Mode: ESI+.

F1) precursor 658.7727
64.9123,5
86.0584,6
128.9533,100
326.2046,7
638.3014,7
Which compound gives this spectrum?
Reads as inorganic or metal-containing ion. Retention time: 24.0 min. CE 35.

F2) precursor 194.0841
59.0498,3
71.0735,7
72.0813,94 = C4H10N+
123.0112,38 = C3H7O3S+ (loss of C4H9N)
141.0215,5
147.0806,4
148.1126,6
164.0379,4 = C5H10NO3S+ (loss of C2H6)
194.0843,100 = C7H16NO3S+ precursor
Best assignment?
Ion formula probably C7H16NO3S+. Retention time: 24.1 min. CE 35.

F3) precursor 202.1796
62.0608,22 = C2H8NO+
65.9247,7
69.0075,7
94.0720,7
102.0914,66 = C5H12NO+
202.1802,100 = C11H24NO2+ precursor
Which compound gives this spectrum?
[M+H]+ of C11H23NO2, probably 4-Hydroxy-1-(2-hydroxyethyl)-2,2,6,6-tetramethylpiperidine, CC1(C)CC(O)CC(C)(C)N1CCO. Retention time: 24.1 min. CE 35.
Possible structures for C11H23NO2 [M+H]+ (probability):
4-Hydroxy-1-(2-hydroxyethyl)-2,2,6,6-tetramethylpiperidine, CC1(C)CC(O)CC(C)(C)N1CCO 77%
1-(methoxymethyl)-2,2,6,6-tetramethylpiperidin-4-ol, COCN1C(C)(C)CC(O)CC1(C)C 3%
not listed 20%

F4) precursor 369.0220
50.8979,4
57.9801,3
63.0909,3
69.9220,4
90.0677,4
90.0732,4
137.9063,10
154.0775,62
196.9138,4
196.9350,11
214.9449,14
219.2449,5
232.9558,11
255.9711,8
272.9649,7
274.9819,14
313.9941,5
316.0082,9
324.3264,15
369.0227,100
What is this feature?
Candidate ion formulas, none certain: C16H15Cl2N2O2S+ (62% of fragment height). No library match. Retention time: 24.1 min. CE 35.

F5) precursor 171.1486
72.0450,30 = C3H6NO+ (loss of C6H13N)
83.0858,11 = C6H11+ (loss of C3H8N2O)
83.9645,3
89.0713,41 = C3H9N2O+ (loss of C6H10)
108.0808,6 = C7H10N+ (loss of C2H9NO)
114.0908,7 = C6H12NO+ (loss of C3H7N)
125.1073,100 = C7H13N2+ (loss of C2H6O)
126.0915,9 = C7H12NO+ (loss of C2H7N)
142.0856,8
154.0860,10
171.1488,51 = C9H19N2O+ precursor
What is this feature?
Likely formula C9H18N2O ([M+H]+, ion C9H19N2O+). The spectrum may be mixed. Retention time: 24.2 min. CE 35.

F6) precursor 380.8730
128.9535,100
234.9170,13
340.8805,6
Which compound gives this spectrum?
Reads as inorganic or metal-containing ion. Retention time: 24.3 min. CE 35.

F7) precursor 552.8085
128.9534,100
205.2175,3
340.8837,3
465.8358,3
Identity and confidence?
Reads as inorganic or metal-containing ion. Retention time: 24.3 min. CE 35.

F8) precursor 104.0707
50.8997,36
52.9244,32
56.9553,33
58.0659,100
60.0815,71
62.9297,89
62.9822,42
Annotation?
Composition C4H10NO2+; not identified further. This scan alone may not settle the call. Retention time: 24.3 min. CE 35.

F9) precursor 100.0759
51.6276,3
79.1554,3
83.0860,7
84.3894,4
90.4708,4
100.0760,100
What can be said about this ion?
Ion formula probably C5H10NO+. This scan alone may not settle the call. Retention time: 24.3 min. CE 35.

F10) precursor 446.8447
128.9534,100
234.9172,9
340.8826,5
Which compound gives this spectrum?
Reads as inorganic or metal-containing ion. Retention time: 24.4 min. CE 35.

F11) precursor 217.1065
55.0481,12
59.0146,14
83.0498,17 = C5H7O+
101.0602,18 = C5H9O2+
111.0445,63 = C6H7O2+
129.0549,22 = C6H9O3+ (loss of C4H8O2)
155.0702,100 = C8H11O3+ (loss of C2H6O2)
173.0815,58 = C8H13O4+ (loss of C2H4O)
217.1070,41 = C10H17O5+ precursor
Which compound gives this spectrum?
Likely formula C10H16O5 ([M+H]+, ion C10H17O5+). Retention time: 24.4 min. CE 35.
Possible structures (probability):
Lactone G (AA-DEG), O=C1CCCCC(=O)OCCOCCO1 as [M+H]+ 30%
bis(2-hydroxyethyl) hexanedioate, O=C(CCCCC(=O)OCCO)OCCO as [M+H-H2O]+ 17%
not listed 53%

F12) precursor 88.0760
67.0695,1
70.0657,24 = C4H8N+ (loss of H2O)
88.0761,100 = C4H10NO+ precursor
Which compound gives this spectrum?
Composition C4H10NO+; not identified further. This scan alone may not settle the call. Retention time: 24.4 min. CE 35.
Possible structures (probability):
Diethanolamine, OCCNCCO as [M+H-H2O]+ 23%
1,2-dimethylaziridin-2-ol, CN1CC1(C)O as [M+H]+ 4%
2-(1-Aziridinyl)ethanol, OCCN1CC1 as [M+H]+ 3%
not listed 70%

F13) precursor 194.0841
71.0734,7
72.0814,100 = C4H10N+
123.0109,33 = C3H7O3S+ (loss of C4H9N)
141.0210,5
141.9780,4
147.0805,7
164.0376,8 = C5H10NO3S+ (loss of C2H6)
176.0719,5
194.0844,89 = C7H16NO3S+ precursor
Best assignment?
Ion formula probably C7H16NO3S+. Retention time: 24.5 min. CE 35.

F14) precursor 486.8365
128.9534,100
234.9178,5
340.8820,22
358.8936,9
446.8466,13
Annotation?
Reads as inorganic or metal-containing ion. Retention time: 24.5 min. CE 35.

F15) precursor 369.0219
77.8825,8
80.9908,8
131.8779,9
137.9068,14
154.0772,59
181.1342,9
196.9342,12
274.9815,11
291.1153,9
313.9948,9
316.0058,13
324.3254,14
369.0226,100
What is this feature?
Candidate ion formulas, none certain: C18H14BrN2O2+ (40% of fragment height). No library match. Retention time: 24.5 min. CE 35.

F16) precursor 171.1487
72.0412,4
72.0449,29 = C3H6NO+ (loss of C6H13N)
83.0859,11 = C6H11+ (loss of C3H8N2O)
89.0713,40 = C3H9N2O+ (loss of C6H10)
114.0915,8 = C6H12NO+ (loss of C3H7N)
125.1073,100 = C7H13N2+ (loss of C2H6O)
126.0914,6 = C7H12NO+ (loss of C2H7N)
130.9569,3
154.0862,8
171.1488,42 = C9H19N2O+ precursor
What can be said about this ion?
Likely formula C9H18N2O ([M+H]+, ion C9H19N2O+). The spectrum may be mixed. Retention time: 24.6 min. CE 35.

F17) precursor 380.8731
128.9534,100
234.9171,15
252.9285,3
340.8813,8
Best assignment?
Reads as inorganic or metal-containing ion. Retention time: 24.6 min. CE 35.

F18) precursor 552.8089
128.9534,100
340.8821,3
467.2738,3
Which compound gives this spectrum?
Reads as inorganic or metal-containing ion. Retention time: 24.6 min. CE 35.

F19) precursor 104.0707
51.0418,44
58.0658,90 = C3H8N+ (loss of CH2O2)
60.0816,82 = C3H10N+ (loss of CO2)
62.9298,100
62.9822,72
86.0607,65 = C4H8NO+ (loss of H2O)
104.0713,53 = C4H10NO2+ precursor
What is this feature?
Likely formula C4H9NO2 ([M+H]+, ion C4H10NO2+). This scan alone may not settle the call. Retention time: 24.7 min. CE 35.

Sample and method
Sample origin: Mus musculus
Acquired on: Thermo Q Exactive Orbitrap
Genotype: Akita (diabetic dam)
Method: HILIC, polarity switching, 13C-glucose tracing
Material: placenta
This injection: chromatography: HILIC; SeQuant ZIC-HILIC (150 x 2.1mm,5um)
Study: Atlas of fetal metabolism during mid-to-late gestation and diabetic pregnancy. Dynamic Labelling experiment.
